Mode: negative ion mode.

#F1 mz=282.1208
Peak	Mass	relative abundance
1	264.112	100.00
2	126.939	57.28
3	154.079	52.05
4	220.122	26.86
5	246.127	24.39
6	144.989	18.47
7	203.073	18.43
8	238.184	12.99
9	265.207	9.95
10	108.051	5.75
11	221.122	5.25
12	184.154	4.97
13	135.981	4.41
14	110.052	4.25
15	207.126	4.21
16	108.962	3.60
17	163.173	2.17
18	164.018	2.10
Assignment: Tentative composition C10H21ClN3O4-. This ion alone may not settle the call. Some main peaks are unassigned, so the spectrum may be mixed. RT 619 s. Energy setting: 35.

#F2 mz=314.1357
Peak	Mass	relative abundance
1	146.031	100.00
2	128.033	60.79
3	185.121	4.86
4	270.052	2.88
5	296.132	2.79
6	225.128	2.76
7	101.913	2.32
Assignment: Tentative composition C13H20N3O6-. Some main peaks are unassigned, so the spectrum may be mixed. RT 792 s. Energy setting: 35.

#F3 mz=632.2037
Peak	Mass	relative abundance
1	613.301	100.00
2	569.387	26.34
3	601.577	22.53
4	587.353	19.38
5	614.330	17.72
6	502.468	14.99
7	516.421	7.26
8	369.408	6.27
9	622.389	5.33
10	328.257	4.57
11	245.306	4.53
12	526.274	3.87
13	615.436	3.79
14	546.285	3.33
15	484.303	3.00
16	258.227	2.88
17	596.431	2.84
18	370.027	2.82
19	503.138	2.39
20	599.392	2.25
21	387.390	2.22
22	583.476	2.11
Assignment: Tentative composition C23H38NO19-. Some main peaks are unassigned, so the spectrum may be mixed. RT 822 s. Energy setting: 35.

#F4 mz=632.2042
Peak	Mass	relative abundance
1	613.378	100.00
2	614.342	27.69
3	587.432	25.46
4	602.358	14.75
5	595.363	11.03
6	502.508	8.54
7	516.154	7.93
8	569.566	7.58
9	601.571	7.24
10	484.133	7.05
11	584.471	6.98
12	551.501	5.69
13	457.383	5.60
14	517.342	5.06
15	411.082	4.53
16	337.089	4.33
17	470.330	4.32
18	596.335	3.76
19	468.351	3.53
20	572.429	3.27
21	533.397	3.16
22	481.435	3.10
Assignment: Tentative composition C23H38NO19-. Some main peaks are unassigned, so the spectrum may be mixed. RT 824 s. Energy setting: 35.

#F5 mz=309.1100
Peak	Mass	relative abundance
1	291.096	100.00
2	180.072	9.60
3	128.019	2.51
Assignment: Likely alpha-Glutamyl-Tyrosine, NC(CCC(=O)O)C(=O)NC(Cc1ccc(O)cc1)C(=O)O or a close isomer (C14H18N2O6, [M-H]-). RT 824 s. Energy setting: 35.
Fragment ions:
291.096: C14H15N2O5-
Candidates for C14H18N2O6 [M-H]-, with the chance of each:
alpha-Glutamyl-Tyrosine, NC(CCC(=O)O)C(=O)NC(Cc1ccc(O)cc1)C(=O)O, p=0.75
other, p=0.25

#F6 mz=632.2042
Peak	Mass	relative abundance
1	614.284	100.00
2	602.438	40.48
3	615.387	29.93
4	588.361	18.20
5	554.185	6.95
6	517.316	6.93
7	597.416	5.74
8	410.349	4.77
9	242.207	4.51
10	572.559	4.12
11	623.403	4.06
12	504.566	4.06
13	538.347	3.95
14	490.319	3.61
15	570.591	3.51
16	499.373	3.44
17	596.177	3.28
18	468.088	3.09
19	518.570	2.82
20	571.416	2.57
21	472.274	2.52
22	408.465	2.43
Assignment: Tentative composition C23H38NO19-. Some main peaks are unassigned, so the spectrum may be mixed. RT 827 s. Energy setting: 35.

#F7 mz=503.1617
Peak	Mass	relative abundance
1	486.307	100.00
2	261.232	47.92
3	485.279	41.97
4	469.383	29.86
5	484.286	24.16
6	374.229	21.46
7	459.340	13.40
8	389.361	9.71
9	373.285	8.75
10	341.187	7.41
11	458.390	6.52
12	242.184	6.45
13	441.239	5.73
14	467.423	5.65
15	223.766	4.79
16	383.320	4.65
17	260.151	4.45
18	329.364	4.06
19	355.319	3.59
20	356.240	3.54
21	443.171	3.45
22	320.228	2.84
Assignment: Tentative composition C18H31O16-. Some main peaks are unassigned, so the spectrum may be mixed. RT 881 s. Energy setting: 35.

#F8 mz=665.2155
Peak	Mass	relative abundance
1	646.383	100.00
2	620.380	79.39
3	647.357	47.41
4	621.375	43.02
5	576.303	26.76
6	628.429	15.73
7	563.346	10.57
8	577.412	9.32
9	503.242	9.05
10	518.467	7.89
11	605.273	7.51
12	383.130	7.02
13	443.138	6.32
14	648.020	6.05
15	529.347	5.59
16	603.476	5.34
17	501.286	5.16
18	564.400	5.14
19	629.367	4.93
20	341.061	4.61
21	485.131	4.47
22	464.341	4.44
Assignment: Tentative composition C24H41O21-. This scan alone may not settle the call. Some main peaks are unassigned, so the spectrum may be mixed. RT 1030 s. Energy setting: 35.

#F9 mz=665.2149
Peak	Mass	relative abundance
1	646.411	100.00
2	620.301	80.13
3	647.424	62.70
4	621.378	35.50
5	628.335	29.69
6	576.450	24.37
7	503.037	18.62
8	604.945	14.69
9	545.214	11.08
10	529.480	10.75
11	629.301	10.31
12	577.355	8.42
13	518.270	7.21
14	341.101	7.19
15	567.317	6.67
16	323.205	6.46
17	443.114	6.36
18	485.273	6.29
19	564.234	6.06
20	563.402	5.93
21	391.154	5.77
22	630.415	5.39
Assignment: Tentative composition C24H41O21-. This scan alone may not settle the call. Some main peaks are unassigned, so the spectrum may be mixed. RT 1041 s. Energy setting: 35.

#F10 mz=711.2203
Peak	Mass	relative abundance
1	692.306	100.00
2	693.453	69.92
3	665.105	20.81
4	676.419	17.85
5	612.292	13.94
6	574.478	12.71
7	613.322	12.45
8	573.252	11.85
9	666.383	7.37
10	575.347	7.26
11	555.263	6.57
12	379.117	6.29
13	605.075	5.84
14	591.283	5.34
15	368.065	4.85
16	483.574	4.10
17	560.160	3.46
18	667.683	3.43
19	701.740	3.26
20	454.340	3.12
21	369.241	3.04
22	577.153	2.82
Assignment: Tentative composition C25H43O23-. This ion alone may not settle the call. Some main peaks are unassigned, so the spectrum may be mixed. RT 1046 s. Energy setting: 35.

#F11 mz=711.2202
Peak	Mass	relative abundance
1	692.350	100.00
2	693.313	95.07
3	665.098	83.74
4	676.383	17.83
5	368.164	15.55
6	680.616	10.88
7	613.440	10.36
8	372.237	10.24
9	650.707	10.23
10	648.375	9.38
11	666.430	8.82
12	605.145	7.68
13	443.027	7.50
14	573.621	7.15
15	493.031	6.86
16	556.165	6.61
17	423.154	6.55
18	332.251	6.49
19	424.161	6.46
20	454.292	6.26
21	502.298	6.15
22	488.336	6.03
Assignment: Tentative composition C25H43O23-. Some main peaks are unassigned, so the spectrum may be mixed. RT 1074 s. Energy setting: 35.

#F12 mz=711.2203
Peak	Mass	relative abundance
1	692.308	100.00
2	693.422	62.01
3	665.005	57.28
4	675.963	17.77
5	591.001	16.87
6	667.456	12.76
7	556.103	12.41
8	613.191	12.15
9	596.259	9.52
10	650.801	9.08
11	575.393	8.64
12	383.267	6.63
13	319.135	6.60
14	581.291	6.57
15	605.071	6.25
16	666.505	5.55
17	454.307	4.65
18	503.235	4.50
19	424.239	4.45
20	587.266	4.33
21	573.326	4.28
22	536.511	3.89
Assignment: Tentative composition C25H43O23-. This ion alone may not settle the call. Some main peaks are unassigned, so the spectrum may be mixed. RT 1076 s. Energy setting: 35.

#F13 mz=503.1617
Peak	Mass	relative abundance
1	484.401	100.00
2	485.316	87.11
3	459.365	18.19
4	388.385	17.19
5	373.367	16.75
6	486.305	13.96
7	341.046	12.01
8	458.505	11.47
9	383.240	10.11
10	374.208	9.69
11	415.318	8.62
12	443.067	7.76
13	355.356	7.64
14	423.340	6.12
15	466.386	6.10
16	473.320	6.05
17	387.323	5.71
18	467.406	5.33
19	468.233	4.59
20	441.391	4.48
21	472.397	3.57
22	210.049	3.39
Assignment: Tentative composition C18H31O16-. Some main peaks are unassigned, so the spectrum may be mixed. RT 1218 s. Energy setting: 35.

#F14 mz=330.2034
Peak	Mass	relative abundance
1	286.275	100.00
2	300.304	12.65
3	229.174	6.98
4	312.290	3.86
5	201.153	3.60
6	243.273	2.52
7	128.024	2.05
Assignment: Tentative composition C15H28N3O5-. Some main peaks are unassigned, so the spectrum may be mixed. RT 1357 s. Energy setting: 35.

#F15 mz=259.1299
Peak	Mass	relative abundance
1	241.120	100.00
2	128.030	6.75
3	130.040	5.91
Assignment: Tentative composition C11H19N2O5-. This spectrum alone may not be enough to confirm it. RT 1561 s. Energy setting: 35.
Fragment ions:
241.120: C11H17N2O4-
Candidates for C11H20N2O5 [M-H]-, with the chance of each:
gamma-Glu-Ile, CCC(C)C(NC(=O)CCC(N)C(=O)O)C(=O)O, p=0.07
gamma-Glutamylleucine, CC(C)CC(NC(=O)CCC(N)C(=O)O)C(=O)O, p=0.05
2-[[(4S)-4-amino-4-carboxybutanoyl]amino]hexanoic acid, CCCCC(NC(=O)CCC(N)C(=O)O)C(=O)O, p=0.04
other, p=0.84

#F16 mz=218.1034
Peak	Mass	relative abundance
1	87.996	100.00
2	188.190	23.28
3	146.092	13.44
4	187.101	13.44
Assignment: Tentative composition C9H16NO5-. This scan alone may not settle the call. RT 1585 s. Energy setting: 35.

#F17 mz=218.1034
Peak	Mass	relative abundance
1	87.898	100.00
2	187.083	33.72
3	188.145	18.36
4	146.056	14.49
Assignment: Tentative composition C9H16NO5-. This scan alone may not settle the call. Some main peaks are unassigned, so the spectrum may be mixed. RT 1587 s. Energy setting: 35.

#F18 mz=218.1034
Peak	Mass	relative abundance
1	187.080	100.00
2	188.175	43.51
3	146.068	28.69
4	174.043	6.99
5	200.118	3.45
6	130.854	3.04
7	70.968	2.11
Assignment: Tentative composition C9H16NO5-. This scan alone may not settle the call. Some main peaks are unassigned, so the spectrum may be mixed. RT 1609 s. Energy setting: 35.

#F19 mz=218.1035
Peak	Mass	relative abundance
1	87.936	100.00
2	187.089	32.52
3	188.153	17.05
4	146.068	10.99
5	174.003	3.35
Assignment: Tentative composition C9H16NO5-. This scan alone may not settle the call. Some main peaks are unassigned, so the spectrum may be mixed. RT 1611 s. Energy setting: 35.

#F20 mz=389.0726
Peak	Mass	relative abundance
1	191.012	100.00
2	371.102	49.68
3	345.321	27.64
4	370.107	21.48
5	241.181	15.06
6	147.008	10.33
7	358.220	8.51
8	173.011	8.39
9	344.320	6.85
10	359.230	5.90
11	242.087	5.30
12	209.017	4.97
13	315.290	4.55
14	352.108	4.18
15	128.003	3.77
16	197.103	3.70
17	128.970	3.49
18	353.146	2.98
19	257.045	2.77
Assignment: Reads as inorganic or metal-containing ion. This scan alone may not settle the call. RT 1725 s. Energy setting: 35.

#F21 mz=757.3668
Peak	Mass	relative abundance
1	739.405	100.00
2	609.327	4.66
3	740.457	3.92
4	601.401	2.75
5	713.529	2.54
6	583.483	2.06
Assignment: Tentative composition C37H57O16-. Some main peaks are unassigned, so the spectrum may be mixed. RT 1764 s. Energy setting: 35.

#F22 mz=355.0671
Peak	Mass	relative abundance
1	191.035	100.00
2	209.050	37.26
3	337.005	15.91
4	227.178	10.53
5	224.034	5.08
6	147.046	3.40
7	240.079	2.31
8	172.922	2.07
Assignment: Tentative composition C15H15O10-. RT 2053 s. Energy setting: 35.
Fragment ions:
191.035: C10H7O4-

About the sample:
Listed for the study as a whole: food metagenome, blank sample
Mass spectrometer: LTQ-FT (Thermo Fisher Scientific)
Sample metadata: food: Natto; organism: food metagenome
Study: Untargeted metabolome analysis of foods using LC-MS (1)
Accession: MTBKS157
